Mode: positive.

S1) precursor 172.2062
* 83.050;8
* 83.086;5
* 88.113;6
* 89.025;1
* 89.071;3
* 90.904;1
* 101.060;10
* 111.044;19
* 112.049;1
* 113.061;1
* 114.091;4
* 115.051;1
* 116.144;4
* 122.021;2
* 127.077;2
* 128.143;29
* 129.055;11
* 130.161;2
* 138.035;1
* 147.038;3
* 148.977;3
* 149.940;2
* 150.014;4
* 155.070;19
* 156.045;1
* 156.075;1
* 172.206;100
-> Mass differences fit C4H8 to 116.144. Best ion formula, uncertain: C11H26N+. The call may need more than this one scan. Eluted at 6.8 min.

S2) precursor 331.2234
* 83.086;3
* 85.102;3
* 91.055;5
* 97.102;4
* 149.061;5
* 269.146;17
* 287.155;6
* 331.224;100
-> Small ions: 97.102 C7H13+, 91.055 C7H7+, 85.102 C6H13+, 83.086 C6H11+. Formula: undetermined. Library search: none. Eluted at 6.8 min.

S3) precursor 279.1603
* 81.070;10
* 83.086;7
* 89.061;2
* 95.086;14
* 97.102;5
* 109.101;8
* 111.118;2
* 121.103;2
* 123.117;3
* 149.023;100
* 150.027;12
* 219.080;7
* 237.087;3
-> Fragment formulas: 149.023 C8H5O3+, 109.101 C8H13+, 97.102 C7H13+, 95.086 C7H11+, 83.086 C6H11+, 81.070 C6H9+. [M+H]+ of C16H22O4; a weak lead is Dibutyl phthalate, CCCCOC(=O)c1ccccc1C(=O)OCCCC or something close to it. Class: Benzene and substituted derivatives. Estimated probability 0.64. Eluted at 6.8 min.
Chance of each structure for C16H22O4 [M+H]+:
  64% Dibutyl phthalate, CCCCOC(=O)c1ccccc1C(=O)OCCCC
  8% Diisobutyl phthalate, CC(C)COC(=O)c1ccccc1C(=O)OCC(C)C
  28% other

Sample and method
Source: Homo sapiens
Instrument: Q Exactive
Preparation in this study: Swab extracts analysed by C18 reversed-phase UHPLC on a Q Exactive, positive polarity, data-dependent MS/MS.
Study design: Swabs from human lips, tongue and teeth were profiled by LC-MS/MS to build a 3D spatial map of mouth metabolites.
Material: mouth swab
Method: C18 RP-UHPLC, Q Exactive, positive mode
Study: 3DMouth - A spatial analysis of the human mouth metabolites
